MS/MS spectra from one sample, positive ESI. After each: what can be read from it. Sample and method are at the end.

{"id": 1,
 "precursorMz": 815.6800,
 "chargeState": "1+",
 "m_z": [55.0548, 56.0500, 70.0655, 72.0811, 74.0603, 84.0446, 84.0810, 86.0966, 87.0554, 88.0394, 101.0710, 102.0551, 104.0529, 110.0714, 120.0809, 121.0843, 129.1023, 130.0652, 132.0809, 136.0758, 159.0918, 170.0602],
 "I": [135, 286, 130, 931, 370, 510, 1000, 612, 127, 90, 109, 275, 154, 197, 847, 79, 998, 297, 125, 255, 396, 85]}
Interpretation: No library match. Formula: undetermined. Fragments with one fitting formula: 159.0918 C10H11N2+, 136.0758 C8H10NO+, 132.0809 C9H10N+, 130.0652 C9H8N+, 129.1023 C6H13N2O+, 120.0809 C8H10N+, 110.0714 C5H8N3+, 102.0551 C4H8NO2+, 101.0710 C4H9N2O+, 88.0394 C3H6NO2+, 87.0554 C3H7N2O+, 86.0966 C5H12N+, 84.0810 C5H10N+, 84.0446 C4H6NO+, 74.0603 C3H8NO+, 72.0811 C4H10N+, 70.0655 C4H8N+, 56.0500 C3H6N+, 55.0548 C4H7+. Possible markers: 159.0918 (tryptophan immonium), 136.0758 (tyrosine immonium), 130.0652 (indole methylene). Elutes at 3.9 min.

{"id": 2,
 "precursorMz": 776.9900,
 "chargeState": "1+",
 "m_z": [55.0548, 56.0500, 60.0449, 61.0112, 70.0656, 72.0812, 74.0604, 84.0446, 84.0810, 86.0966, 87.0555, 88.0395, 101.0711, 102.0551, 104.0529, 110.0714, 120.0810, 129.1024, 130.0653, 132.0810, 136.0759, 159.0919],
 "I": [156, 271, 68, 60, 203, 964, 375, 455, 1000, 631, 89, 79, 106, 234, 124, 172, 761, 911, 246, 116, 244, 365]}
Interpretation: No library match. Formula: undetermined. Fragments with one fitting formula: 159.0919 C10H11N2+, 136.0759 C8H10NO+, 132.0810 C9H10N+, 130.0653 C9H8N+, 129.1024 C6H13N2O+, 120.0810 C8H10N+, 110.0714 C5H8N3+, 102.0551 C4H8NO2+, 101.0711 C4H9N2O+, 88.0395 C3H6NO2+, 87.0555 C3H7N2O+, 86.0966 C5H12N+, 84.0810 C5H10N+, 84.0446 C4H6NO+, 74.0604 C3H8NO+, 72.0812 C4H10N+, 70.0656 C4H8N+, 60.0449 C2H6NO+, 56.0500 C3H6N+, 55.0548 C4H7+. Possible markers: 159.0919 (tryptophan immonium), 136.0759 (tyrosine immonium), 130.0653 (indole methylene). Elutes at 4.0 min.

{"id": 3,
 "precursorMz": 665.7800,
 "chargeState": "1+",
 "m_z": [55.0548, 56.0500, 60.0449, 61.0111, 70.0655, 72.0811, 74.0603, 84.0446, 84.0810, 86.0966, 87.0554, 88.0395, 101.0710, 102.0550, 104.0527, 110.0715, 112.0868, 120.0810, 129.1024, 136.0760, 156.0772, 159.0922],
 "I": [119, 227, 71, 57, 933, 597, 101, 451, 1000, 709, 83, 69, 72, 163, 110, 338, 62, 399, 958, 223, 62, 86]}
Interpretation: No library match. Formula: undetermined. Fragments with one fitting formula: 159.0922 C10H11N2+, 136.0760 C8H10NO+, 129.1024 C6H13N2O+, 120.0810 C8H10N+, 112.0868 C5H10N3+, 110.0715 C5H8N3+, 102.0550 C4H8NO2+, 101.0710 C4H9N2O+, 88.0395 C3H6NO2+, 87.0554 C3H7N2O+, 86.0966 C5H12N+, 84.0810 C5H10N+, 84.0446 C4H6NO+, 74.0603 C3H8NO+, 72.0811 C4H10N+, 70.0655 C4H8N+, 60.0449 C2H6NO+, 56.0500 C3H6N+, 55.0548 C4H7+. Possible markers: 136.0760 (tyrosine immonium), 120.0810 (phenylalanine immonium), 110.0715 (histidine immonium). Elutes at 3.9 min.

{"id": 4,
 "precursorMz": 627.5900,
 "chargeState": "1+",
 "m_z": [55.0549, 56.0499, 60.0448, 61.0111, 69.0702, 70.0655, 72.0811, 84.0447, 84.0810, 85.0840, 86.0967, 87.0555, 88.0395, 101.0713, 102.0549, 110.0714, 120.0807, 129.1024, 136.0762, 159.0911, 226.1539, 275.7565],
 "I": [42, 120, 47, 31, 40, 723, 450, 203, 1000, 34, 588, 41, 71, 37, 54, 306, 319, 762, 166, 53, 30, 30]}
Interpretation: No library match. Formula: undetermined. Fragments with one fitting formula: 136.0762 C8H10NO+, 129.1024 C6H13N2O+, 120.0807 C8H10N+, 110.0714 C5H8N3+, 102.0549 C4H8NO2+, 88.0395 C3H6NO2+, 86.0967 C5H12N+, 84.0810 C5H10N+, 84.0447 C4H6NO+, 72.0811 C4H10N+, 70.0655 C4H8N+, 56.0499 C3H6N+. Possible markers: 136.0762 (tyrosine immonium), 120.0807 (phenylalanine immonium), 110.0714 (histidine immonium). Elutes at 3.5 min.

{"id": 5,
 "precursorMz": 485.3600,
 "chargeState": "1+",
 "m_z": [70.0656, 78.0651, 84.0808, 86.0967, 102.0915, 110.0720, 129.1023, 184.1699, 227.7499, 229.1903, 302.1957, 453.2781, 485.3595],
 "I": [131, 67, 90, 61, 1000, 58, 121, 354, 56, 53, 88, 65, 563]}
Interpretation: [M+H]+ of C26H48N2O6; best candidate, uncertain: CC1(C)CC(OC(=O)CCC(=O)OC2CC(C)(C)N(CCO)C(C)(C)C2)CC(C)(C)N1CCO. Estimated probability 0.63. Elutes at 0.4 min.
Assigned peaks: 70.0656 C4H8N+ | 84.0808 C5H10N+ | 86.0967 C5H12N+ | 102.0915 C5H12NO+ | 129.1023 C6H13N2O+ | 184.1699 C11H22NO+ | 302.1957 C15H28NO5+ | 485.3595 precursor
Possible structures for C26H48N2O6 [M+H]+ (probability): CC1(C)CC(OC(=O)CCC(=O)OC2CC(C)(C)N(CCO)C(C)(C)C2)CC(C)(C)N1CCO, p=0.63 | CCON1C(C)(C)CC(OC(=O)CCC(=O)OC2CC(C)(C)N(OCC)C(C)(C)C2)CC1(C)C, p=0.05 | something else, p=0.32

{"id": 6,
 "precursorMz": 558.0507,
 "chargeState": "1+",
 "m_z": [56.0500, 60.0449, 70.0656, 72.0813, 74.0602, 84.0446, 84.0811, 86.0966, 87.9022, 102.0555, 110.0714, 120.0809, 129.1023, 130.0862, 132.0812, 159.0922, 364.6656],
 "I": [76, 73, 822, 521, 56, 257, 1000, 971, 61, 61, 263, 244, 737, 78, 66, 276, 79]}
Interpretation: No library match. Formula: undetermined. Fragments with one fitting formula: 159.0922 C10H11N2+, 132.0812 C9H10N+, 130.0862 C6H12NO2+, 129.1023 C6H13N2O+, 120.0809 C8H10N+, 110.0714 C5H8N3+, 102.0555 C4H8NO2+, 86.0966 C5H12N+, 84.0811 C5H10N+, 84.0446 C4H6NO+, 74.0602 C3H8NO+, 72.0813 C4H10N+, 70.0656 C4H8N+, 60.0449 C2H6NO+, 56.0500 C3H6N+. Possible markers: 159.0922 (tryptophan immonium), 120.0809 (phenylalanine immonium), 110.0714 (histidine immonium). Elutes at 3.6 min.

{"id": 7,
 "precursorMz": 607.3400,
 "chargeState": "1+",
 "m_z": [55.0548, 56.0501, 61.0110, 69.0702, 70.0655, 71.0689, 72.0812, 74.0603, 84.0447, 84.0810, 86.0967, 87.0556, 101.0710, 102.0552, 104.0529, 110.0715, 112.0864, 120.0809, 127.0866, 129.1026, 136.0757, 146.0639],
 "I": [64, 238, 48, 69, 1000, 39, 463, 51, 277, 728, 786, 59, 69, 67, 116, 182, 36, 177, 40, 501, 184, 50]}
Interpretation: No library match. Candidate ion formulas, none certain: C32H51N2O7S+, score 0.12. Fragments with one fitting formula: 136.0757 C8H10NO+, 129.1026 C6H13N2O+, 120.0809 C8H10N+, 110.0715 C5H8N3+, 102.0552 C4H8NO2+, 101.0710 C4H9N2O+, 87.0556 C3H7N2O+, 86.0967 C5H12N+, 84.0810 C5H10N+, 84.0447 C4H6NO+, 74.0603 C3H8NO+, 72.0812 C4H10N+, 70.0655 C4H8N+, 69.0702 C5H9+, 56.0501 C3H6N+, 55.0548 C4H7+. Possible markers: 136.0757 (tyrosine immonium), 120.0809 (phenylalanine immonium), 110.0715 (histidine immonium). Elutes at 3.8 min.

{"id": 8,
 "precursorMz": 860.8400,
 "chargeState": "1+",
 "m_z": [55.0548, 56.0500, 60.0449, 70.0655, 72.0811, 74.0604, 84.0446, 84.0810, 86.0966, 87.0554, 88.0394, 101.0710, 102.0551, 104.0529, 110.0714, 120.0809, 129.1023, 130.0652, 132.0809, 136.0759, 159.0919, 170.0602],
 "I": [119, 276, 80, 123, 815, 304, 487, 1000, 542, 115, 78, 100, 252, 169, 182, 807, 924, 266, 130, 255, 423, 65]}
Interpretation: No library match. Formula: undetermined. Fragments with one fitting formula: 159.0919 C10H11N2+, 136.0759 C8H10NO+, 132.0809 C9H10N+, 130.0652 C9H8N+, 129.1023 C6H13N2O+, 120.0809 C8H10N+, 110.0714 C5H8N3+, 102.0551 C4H8NO2+, 101.0710 C4H9N2O+, 88.0394 C3H6NO2+, 87.0554 C3H7N2O+, 86.0966 C5H12N+, 84.0810 C5H10N+, 84.0446 C4H6NO+, 74.0604 C3H8NO+, 72.0811 C4H10N+, 70.0655 C4H8N+, 60.0449 C2H6NO+, 56.0500 C3H6N+, 55.0548 C4H7+. Possible markers: 159.0919 (tryptophan immonium), 136.0759 (tyrosine immonium), 130.0652 (indole methylene). Elutes at 3.9 min.

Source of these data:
Organism or sample type: Mus musculus
Mass spectrometer: Q Exactive
Run details: material: duodenum; method: reverse phase C18, positive ESI, Q Exactive; extract: methanol-water (1:1)
Dataset: ABX 3D Mouse Plates 1-16
Accession: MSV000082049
